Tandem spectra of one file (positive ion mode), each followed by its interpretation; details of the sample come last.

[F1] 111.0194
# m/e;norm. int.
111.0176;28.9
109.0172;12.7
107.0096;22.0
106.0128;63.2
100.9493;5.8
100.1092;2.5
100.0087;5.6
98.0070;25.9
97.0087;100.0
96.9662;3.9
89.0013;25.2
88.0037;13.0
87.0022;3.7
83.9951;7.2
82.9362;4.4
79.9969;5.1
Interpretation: Ion formula probably C2H8O3P+. This scan alone may not settle the call. Elutes at 13.7 min.

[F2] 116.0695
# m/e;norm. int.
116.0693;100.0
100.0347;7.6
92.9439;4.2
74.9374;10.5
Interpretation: Ion formula probably C5H10NO2+. This scan alone may not settle the call. Elutes at 13.5 min.

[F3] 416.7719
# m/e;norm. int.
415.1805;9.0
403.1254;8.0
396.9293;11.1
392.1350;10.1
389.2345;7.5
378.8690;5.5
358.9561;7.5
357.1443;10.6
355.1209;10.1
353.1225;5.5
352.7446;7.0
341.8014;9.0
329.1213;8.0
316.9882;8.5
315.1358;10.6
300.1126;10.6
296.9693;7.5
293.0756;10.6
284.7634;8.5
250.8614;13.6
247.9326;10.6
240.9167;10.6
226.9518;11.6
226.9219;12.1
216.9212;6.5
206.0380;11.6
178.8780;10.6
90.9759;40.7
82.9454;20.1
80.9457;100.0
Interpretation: Likely inorganic or metal-containing ion. Elutes at 13.6 min.

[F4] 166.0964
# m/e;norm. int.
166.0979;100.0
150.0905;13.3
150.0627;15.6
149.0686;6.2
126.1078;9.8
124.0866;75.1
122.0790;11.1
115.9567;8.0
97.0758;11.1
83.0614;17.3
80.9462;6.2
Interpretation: Precursor loses C2H2O to 124.0866. Low-mass fragments fit 97.0758 C5H9N2+. Formula candidates: C8H12N3O+ 0.69. The first would be C8H11N3O as [M+H]+. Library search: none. Elutes at 13.4 min.

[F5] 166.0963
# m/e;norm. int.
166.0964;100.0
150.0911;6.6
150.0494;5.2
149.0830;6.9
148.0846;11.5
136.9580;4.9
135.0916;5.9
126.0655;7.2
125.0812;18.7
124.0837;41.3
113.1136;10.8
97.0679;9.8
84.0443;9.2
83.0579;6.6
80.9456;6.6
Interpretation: Precursor loses H2O to 148.0846. The ion is C8H12N3O+. This scan alone may not settle the call. Elutes at 13.4 min.

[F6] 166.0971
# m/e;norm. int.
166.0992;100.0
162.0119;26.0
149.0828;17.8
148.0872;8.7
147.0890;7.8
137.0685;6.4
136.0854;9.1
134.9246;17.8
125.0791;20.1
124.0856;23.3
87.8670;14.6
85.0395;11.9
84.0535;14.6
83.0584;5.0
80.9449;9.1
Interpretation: Precursor loses H2O to 148.0872, CH2O to 136.0854, C2H2O to 124.0856. Low-mass fragments fit 136.0854 C7H10N3+, 85.0395 C3H5N2O+. Formula: undetermined. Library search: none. Elutes at 13.5 min.

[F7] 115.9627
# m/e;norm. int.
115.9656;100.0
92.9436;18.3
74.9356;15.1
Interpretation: Likely inorganic or metal-containing ion. This scan alone may not settle the call. Elutes at 13.4 min.

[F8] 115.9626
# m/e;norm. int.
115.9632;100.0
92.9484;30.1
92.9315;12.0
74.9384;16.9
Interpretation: Likely inorganic or metal-containing ion. This scan alone may not settle the call. Elutes at 13.5 min.

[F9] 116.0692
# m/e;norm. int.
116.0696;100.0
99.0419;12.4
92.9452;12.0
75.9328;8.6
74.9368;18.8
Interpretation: Precursor loses NH3 to 99.0419. Ion formula probably C5H10NO2+. This scan alone may not settle the call. Elutes at 13.4 min.

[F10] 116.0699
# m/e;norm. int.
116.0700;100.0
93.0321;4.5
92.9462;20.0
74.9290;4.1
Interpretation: The ion is C5H10NO2+. Elutes at 13.5 min.

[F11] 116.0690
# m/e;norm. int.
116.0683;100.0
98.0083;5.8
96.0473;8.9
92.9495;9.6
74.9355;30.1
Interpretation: The ion is C5H10NO2+. This scan alone may not settle the call. Elutes at 13.5 min.

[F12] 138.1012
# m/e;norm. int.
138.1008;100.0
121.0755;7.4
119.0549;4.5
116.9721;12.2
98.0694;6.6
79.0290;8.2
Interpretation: Precursor loses NH3 to 121.0755, C3H9N to 79.0290. Ion C7H12N3+, likely [M+H]+ of C7H11N3; structure open. Elutes at 13.6 min.
Chance of each structure for C7H11N3 [M+H]+: 4,5,6,7-tetrahydro-1H-indazol-5-amine, NC1CCc2[nH]ncc2C1, p=0.09 | 2,3,4,5-tetrahydro-1H-indazol-4-amine, NC1CC=CC2=C1CNN2, p=0.04 | something else, p=0.87

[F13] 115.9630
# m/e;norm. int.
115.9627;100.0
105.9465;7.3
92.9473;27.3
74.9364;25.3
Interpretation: Likely inorganic or metal-containing ion. This scan alone may not settle the call. Elutes at 13.4 min.

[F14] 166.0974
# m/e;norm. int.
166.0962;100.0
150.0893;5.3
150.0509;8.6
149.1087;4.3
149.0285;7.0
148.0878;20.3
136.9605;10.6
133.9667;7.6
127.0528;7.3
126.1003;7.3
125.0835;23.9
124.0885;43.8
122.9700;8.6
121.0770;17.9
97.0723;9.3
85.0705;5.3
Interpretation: Precursor loses CH3NO to 121.0770. Ion formula probably C8H12N3O+. This scan alone may not settle the call. Elutes at 13.5 min.

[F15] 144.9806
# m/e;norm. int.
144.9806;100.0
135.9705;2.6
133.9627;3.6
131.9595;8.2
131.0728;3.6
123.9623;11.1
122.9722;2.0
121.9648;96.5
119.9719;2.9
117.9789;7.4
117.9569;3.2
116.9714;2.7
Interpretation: Likely inorganic or metal-containing ion. Elutes at 13.4 min.

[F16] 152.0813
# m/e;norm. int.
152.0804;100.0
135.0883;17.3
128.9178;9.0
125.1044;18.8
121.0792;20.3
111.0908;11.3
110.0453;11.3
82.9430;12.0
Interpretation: Ion formula probably C7H10N3O+. This scan alone may not settle the call. Elutes at 13.7 min.

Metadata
Sample origin: Citrus sinensis
Acquired on: maXis 4G
Preparation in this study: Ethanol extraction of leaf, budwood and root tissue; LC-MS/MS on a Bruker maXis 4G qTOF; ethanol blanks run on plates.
This injection: disease rating: 3; genotype: rootstock Sour Orange; health: Sick; strain: Parson Brown scion; setting: orchard grove; material: Leaf; extract: ethanol
Dataset: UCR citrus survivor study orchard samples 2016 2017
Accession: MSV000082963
